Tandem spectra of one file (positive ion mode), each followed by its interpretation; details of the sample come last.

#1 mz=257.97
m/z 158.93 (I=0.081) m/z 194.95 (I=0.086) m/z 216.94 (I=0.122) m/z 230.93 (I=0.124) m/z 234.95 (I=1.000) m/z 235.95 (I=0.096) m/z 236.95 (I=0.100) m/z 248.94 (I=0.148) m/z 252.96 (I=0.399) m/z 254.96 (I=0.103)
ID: Reads as inorganic or metal-containing ion. This scan alone may not settle the call. Retention time: 4.8 min.

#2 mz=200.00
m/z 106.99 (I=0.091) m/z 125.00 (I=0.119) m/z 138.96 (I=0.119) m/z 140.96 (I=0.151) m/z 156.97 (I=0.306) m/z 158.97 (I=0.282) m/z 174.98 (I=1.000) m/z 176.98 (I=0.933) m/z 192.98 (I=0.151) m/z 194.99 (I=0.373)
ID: Reads as inorganic or metal-containing ion. This scan alone may not settle the call. Retention time: 5.0 min.

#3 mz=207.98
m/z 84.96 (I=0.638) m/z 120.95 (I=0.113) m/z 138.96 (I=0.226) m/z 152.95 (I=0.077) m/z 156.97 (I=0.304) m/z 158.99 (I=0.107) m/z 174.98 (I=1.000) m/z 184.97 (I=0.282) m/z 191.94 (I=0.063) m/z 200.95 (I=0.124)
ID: Reads as inorganic or metal-containing ion. This scan alone may not settle the call. Retention time: 5.2 min.

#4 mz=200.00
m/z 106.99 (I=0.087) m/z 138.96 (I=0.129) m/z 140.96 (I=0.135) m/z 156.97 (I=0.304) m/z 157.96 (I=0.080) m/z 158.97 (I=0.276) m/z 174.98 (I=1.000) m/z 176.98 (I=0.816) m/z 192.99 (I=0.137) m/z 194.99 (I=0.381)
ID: Reads as inorganic or metal-containing ion. This scan alone may not settle the call. Retention time: 5.4 min.

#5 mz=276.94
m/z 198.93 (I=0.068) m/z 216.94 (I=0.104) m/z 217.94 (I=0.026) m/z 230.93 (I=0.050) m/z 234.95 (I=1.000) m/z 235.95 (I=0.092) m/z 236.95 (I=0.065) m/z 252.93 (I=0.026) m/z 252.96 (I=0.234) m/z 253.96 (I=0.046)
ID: Reads as inorganic or metal-containing ion. This scan alone may not settle the call. Retention time: 5.5 min.

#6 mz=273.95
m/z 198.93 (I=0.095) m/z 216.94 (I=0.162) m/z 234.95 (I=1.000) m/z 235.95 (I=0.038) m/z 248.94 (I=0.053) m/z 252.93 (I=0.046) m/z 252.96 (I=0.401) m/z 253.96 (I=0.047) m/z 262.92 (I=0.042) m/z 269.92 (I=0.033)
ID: Reads as inorganic or metal-containing ion. This scan alone may not settle the call. Retention time: 5.5 min.

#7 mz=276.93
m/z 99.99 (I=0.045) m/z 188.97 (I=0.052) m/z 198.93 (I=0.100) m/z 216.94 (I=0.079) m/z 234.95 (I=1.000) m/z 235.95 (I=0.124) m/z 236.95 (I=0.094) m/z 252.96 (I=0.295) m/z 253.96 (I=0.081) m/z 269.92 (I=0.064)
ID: Reads as inorganic or metal-containing ion. This scan alone may not settle the call. Retention time: 5.7 min.

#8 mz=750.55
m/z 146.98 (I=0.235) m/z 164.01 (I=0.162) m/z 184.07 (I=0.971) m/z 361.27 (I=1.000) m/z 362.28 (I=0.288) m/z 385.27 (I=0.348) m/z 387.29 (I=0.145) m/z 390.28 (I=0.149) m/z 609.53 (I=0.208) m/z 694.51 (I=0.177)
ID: Ion formula probably C43H77NO7P+. This scan alone may not settle the call. Retention time: 8.1 min.

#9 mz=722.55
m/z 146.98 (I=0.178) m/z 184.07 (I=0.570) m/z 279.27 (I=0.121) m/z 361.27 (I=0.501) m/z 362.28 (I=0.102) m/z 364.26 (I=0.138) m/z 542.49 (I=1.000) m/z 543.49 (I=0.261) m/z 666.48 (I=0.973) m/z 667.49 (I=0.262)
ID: Ion formula probably C39H79NO8P+. The selected precursor is its M+2 isotope peak. Retention time: 8.1 min.

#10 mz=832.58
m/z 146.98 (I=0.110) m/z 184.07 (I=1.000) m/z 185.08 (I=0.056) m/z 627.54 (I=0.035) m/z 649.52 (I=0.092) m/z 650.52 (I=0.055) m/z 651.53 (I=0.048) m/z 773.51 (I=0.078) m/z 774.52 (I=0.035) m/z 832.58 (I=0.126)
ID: Likely formula C48H82NO8P ([M+H]+, ion C48H83NO8P+). Likely class: Glycerophospholipids. This scan alone may not settle the call. Retention time: 8.3 min.

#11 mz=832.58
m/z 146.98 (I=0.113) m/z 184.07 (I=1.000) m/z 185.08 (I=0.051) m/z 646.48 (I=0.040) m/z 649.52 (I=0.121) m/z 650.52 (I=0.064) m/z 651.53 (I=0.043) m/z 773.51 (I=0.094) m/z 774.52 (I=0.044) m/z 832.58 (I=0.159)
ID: Likely formula C48H82NO8P ([M+H]+, ion C48H83NO8P+). Likely class: Glycerophospholipids. This scan alone may not settle the call. Retention time: 8.3 min.

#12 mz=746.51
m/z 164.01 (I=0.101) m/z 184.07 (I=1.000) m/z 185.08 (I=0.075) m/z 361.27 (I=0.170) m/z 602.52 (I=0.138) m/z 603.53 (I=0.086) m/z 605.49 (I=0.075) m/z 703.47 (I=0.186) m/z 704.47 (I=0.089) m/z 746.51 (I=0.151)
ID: Ion formula probably C41H74NNaO7P+. Likely class: Glycerophospholipids. This scan alone may not settle the call. Retention time: 8.4 min.

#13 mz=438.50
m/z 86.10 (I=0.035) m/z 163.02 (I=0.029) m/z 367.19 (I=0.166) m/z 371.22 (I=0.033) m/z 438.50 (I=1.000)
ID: Ion formula probably C30H64N+. This scan alone may not settle the call. Retention time: 8.4 min.

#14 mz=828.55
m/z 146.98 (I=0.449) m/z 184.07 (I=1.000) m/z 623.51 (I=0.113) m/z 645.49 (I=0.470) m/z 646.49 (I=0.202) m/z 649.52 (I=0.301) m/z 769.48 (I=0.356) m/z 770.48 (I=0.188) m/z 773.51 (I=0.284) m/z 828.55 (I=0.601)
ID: Ion formula probably C46H80NNaO8P+. Likely class: Glycerophospholipids. This scan alone may not settle the call. Retention time: 8.5 min.

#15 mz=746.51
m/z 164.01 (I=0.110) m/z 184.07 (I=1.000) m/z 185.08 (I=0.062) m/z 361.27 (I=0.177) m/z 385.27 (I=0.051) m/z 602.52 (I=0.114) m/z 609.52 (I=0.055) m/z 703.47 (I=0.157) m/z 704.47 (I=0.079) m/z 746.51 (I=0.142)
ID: The ion is C41H74NNaO7P+. Likely class: Glycerophospholipids. Another ion of the same compound would help confirm this. Retention time: 8.5 min.

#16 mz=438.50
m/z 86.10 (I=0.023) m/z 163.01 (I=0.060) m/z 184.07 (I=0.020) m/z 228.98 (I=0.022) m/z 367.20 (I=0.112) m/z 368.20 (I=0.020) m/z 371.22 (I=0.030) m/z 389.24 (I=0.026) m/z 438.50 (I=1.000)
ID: Ion formula probably C30H64N+. This scan alone may not settle the call. Retention time: 8.5 min.

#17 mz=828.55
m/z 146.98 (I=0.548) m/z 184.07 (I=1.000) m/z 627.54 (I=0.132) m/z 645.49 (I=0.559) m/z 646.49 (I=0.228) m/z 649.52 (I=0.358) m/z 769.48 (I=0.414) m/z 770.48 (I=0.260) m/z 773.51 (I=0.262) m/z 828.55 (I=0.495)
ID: The ion is C46H80NNaO8P+. Likely class: Glycerophospholipids. This scan alone may not settle the call. Retention time: 8.5 min.

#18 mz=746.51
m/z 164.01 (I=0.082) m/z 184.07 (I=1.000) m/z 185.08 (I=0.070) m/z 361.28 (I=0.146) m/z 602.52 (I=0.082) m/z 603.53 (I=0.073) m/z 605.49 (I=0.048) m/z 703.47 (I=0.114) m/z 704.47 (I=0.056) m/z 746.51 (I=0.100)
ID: Ion formula probably C41H74NNaO7P+. Likely class: Glycerophospholipids. Another ion of the same compound would help confirm this. Retention time: 8.6 min.

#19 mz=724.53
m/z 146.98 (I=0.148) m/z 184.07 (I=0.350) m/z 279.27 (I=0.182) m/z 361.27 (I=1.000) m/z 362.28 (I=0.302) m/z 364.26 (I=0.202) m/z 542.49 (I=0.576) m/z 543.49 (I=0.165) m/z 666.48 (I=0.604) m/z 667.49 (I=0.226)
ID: The ion is C41H75NO7P+. Likely class: Glycerophospholipids. This scan alone may not settle the call. Retention time: 8.6 min.

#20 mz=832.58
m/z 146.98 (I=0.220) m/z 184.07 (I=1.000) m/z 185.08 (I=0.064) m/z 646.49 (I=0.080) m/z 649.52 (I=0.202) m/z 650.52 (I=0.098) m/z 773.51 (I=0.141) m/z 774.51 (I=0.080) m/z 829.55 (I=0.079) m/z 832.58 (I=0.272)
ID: Likely formula C48H82NO8P ([M+H]+, ion C48H83NO8P+). Likely class: Glycerophospholipids. This scan alone may not settle the call. Retention time: 8.6 min.

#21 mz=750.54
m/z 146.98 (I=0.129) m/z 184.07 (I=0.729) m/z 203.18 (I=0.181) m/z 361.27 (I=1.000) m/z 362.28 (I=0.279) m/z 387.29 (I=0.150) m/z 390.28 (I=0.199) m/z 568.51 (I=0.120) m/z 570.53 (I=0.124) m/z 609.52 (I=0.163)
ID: Ion formula probably C43H77NO7P+. Likely class: Glycerophospholipids. This scan alone may not settle the call. Retention time: 8.6 min.

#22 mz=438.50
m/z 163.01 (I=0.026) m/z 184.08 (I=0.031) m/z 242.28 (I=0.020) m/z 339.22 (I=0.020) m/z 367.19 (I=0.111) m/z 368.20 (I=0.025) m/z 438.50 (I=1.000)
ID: Ion formula probably C30H64N+. This scan alone may not settle the call. Retention time: 8.6 min.

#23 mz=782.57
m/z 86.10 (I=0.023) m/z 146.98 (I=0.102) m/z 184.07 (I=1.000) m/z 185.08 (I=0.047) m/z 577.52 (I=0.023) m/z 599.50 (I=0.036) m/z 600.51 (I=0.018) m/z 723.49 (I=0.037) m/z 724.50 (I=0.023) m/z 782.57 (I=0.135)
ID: The ion is C42H82NNaO8P+. Likely class: Glycerophospholipids. This scan alone may not settle the call. Retention time: 8.7 min.

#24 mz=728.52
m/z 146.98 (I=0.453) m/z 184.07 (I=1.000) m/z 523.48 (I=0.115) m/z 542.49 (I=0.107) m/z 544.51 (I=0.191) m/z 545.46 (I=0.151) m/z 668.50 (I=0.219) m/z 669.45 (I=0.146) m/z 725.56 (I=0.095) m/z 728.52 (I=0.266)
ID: Ion formula probably C38H76NNaO8P+. Likely class: Glycerophospholipids. This scan alone may not settle the call. Retention time: 9.0 min.

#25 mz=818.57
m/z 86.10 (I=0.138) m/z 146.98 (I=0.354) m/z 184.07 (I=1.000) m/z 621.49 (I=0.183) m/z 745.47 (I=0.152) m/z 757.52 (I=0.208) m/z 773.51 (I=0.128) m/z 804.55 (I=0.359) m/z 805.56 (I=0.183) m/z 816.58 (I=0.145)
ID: Ion formula probably C45H82NNaO8P+. This scan alone may not settle the call. Retention time: 9.0 min.

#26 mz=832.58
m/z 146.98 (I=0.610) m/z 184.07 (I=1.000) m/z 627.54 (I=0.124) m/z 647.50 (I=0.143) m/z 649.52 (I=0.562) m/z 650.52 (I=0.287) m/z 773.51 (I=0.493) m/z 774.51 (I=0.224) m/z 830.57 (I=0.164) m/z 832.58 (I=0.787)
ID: Likely formula C48H82NO8P ([M+H]+, ion C48H83NO8P+). This scan alone may not settle the call. Retention time: 9.0 min.

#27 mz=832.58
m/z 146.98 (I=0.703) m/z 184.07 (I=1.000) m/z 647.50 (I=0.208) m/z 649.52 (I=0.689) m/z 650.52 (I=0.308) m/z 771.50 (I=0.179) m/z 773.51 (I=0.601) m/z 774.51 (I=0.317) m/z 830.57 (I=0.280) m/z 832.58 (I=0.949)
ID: Likely formula C48H82NO8P ([M+H]+, ion C48H83NO8P+). This scan alone may not settle the call. Retention time: 9.1 min.

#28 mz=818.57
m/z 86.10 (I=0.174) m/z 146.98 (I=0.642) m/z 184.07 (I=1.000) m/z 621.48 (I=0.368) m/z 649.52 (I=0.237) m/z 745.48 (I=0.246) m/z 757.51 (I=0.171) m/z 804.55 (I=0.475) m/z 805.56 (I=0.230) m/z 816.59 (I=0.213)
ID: Ion formula probably C47H81NO8P+. This scan alone may not settle the call. Retention time: 9.1 min.

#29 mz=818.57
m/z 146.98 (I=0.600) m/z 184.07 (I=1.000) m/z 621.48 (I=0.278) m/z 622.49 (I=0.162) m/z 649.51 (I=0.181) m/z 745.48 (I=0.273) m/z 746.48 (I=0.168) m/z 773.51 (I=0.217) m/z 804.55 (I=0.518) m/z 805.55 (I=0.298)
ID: Ion formula probably C47H81NO8P+. This scan alone may not settle the call. Retention time: 9.1 min.

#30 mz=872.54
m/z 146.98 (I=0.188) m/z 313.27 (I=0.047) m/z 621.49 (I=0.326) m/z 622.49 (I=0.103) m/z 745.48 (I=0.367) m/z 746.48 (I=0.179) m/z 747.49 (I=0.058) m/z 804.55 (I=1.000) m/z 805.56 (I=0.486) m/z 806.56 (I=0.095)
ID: Ion formula probably C47H80NNaO10P+. Another ion of the same compound would help confirm this. Retention time: 9.2 min.

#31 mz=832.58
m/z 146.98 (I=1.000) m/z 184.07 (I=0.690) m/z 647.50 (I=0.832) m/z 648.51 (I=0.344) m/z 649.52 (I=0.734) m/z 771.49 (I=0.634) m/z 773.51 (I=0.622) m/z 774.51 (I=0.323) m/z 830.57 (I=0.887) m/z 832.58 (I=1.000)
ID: Ion formula probably C48H83NO8P+. This scan alone may not settle the call. Retention time: 9.2 min.

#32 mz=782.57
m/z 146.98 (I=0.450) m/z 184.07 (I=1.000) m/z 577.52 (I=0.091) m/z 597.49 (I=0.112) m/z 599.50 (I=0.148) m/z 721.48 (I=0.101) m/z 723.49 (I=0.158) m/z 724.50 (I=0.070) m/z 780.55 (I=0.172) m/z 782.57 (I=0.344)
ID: The ion is C42H82NNaO8P+. Likely class: Glycerophospholipids. This scan alone may not settle the call. Retention time: 9.4 min.

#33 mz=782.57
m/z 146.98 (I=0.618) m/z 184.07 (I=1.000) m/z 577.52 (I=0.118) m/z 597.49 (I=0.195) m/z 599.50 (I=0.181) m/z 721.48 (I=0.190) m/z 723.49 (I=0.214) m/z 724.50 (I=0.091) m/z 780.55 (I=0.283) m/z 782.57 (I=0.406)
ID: The ion is C42H82NNaO8P+. Likely class: Glycerophospholipids. This scan alone may not settle the call. Retention time: 9.4 min.

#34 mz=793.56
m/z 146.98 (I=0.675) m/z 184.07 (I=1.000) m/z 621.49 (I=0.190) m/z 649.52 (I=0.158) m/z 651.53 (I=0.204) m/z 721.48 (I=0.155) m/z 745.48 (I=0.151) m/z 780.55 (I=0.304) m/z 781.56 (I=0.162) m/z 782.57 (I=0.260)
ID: The ion is C45H79NO8P+. Likely class: Glycerophospholipids. The selected precursor is its M+1 isotope peak. Retention time: 9.5 min.

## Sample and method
Sample origin: Mus musculus
Instrument: impact
Preparation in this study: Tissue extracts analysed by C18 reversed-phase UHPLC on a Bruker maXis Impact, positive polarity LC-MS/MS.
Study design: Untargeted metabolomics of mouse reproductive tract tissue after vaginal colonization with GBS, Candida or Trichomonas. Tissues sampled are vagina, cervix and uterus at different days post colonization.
Method: C18 RP-UHPLC positive maXis Impact
Treatment: Candida colonization
Material: uterus
